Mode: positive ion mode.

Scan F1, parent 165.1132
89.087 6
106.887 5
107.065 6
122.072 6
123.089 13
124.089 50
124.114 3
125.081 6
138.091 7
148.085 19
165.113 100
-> The ion is C8H13N4+. This scan alone may not settle the call. tR 14.6 min.

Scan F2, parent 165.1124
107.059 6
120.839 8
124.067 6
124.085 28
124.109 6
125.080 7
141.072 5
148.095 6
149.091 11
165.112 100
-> Best ion formula, uncertain: C8H13N4+. This scan alone may not settle the call. tR 14.6 min.

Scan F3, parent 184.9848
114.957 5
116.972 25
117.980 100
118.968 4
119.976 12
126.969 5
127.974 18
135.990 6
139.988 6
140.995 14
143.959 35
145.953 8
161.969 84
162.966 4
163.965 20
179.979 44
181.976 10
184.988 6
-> Likely inorganic or metal-containing ion. tR 14.7 min.

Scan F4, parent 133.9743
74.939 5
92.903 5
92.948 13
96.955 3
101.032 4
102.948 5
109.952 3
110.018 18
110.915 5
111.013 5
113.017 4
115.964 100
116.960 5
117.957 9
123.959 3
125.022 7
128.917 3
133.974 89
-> Likely inorganic or metal-containing ion. tR 14.7 min.

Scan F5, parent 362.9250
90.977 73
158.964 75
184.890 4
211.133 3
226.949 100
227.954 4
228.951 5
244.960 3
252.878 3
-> Likely inorganic or metal-containing ion. tR 14.6 min.

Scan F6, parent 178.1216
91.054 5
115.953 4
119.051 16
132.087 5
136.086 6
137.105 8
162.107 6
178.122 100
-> Best ion formula, uncertain: C11H16NO+. tR 14.6 min.

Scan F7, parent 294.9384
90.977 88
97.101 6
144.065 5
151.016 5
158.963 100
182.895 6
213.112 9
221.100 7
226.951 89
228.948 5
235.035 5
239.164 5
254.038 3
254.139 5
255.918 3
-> Reads as salt cluster ion (C4O4F6Na3+). tR 14.6 min.

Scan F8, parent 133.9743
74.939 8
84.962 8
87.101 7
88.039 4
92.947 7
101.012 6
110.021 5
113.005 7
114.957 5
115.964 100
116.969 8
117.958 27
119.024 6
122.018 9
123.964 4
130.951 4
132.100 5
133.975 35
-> Likely inorganic or metal-containing ion. tR 14.7 min.

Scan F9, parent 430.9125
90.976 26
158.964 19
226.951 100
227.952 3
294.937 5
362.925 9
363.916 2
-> Likely inorganic or metal-containing ion. tR 14.6 min.

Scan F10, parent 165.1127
80.947 6
107.060 13 C6H7N2+ (C2H6N2 lost)
109.075 5 C6H9N2+ (C2H4N2 lost)
121.976 5
124.088 56 C6H10N3+ (C2H3N lost)
126.095 8
147.950 5
148.084 24
150.124 6
165.112 100 precursor
-> The ion is C8H13N4+. This scan alone may not settle the call. tR 14.6 min.

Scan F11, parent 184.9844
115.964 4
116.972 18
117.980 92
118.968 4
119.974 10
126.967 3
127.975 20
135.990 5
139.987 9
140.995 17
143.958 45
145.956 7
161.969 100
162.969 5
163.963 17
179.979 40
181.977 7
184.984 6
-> Likely inorganic or metal-containing ion. tR 14.7 min.

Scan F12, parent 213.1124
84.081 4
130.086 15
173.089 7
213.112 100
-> Best ion formula, uncertain: C12H13N4+. This scan alone may not settle the call. tR 14.7 min.

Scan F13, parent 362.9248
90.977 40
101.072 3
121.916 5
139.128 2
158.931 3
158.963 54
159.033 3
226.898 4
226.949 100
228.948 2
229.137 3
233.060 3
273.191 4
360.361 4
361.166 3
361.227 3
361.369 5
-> Likely inorganic or metal-containing ion. tR 14.6 min.

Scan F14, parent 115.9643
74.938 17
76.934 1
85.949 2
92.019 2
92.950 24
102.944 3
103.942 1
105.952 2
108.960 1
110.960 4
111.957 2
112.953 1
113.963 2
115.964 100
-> Likely inorganic or metal-containing ion. tR 14.7 min.

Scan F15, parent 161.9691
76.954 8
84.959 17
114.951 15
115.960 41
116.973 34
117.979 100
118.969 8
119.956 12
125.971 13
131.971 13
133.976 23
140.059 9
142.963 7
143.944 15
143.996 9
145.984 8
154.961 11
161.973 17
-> Likely inorganic or metal-containing ion. This scan alone may not settle the call. tR 14.7 min.

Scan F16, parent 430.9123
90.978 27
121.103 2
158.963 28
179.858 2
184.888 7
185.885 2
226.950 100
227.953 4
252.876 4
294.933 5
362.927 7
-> Likely inorganic or metal-containing ion. tR 14.7 min.

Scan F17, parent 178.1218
119.029 4
119.050 25 C8H7O+ (C3H9N lost)
121.063 4
122.055 6
136.927 4
178.121 100 precursor
-> Best ion formula, uncertain: C11H16NO+. tR 14.6 min.

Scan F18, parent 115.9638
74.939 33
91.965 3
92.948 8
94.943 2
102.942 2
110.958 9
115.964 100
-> Likely inorganic or metal-containing ion. tR 14.7 min.

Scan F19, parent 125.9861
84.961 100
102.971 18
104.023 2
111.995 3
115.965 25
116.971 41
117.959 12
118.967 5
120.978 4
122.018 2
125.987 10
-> Likely inorganic or metal-containing ion. tR 14.8 min.

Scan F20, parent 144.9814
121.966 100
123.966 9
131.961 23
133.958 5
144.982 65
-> Likely inorganic or metal-containing ion. tR 14.6 min.

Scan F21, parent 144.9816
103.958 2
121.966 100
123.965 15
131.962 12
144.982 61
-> Likely inorganic or metal-containing ion. tR 14.6 min.

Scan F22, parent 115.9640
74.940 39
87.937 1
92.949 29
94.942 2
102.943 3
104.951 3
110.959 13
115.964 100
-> Likely inorganic or metal-containing ion. tR 14.7 min.

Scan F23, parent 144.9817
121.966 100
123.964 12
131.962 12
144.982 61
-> Likely inorganic or metal-containing ion. tR 14.6 min.

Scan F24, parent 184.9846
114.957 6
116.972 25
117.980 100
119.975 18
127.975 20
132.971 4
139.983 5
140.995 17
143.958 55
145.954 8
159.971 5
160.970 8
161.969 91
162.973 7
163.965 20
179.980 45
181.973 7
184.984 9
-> Likely inorganic or metal-containing ion. tR 14.7 min.

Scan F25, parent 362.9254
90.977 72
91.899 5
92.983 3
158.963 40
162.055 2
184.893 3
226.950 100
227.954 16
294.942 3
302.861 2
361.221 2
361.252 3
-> Likely inorganic or metal-containing ion. tR 14.7 min.

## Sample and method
Organism: Mus musculus
Instrument: maXis
Sample metadata: method: reverse phase C18, ESI positive, maXis Impact HD; health: T1d, NASH driven HCC; treatment: high-fat diet; strain: C57Bl/6; material: feces; antibiotics: none; time: 6 months; genotype: Pigr knockout; extract: ethanol-water (9:1)
Project: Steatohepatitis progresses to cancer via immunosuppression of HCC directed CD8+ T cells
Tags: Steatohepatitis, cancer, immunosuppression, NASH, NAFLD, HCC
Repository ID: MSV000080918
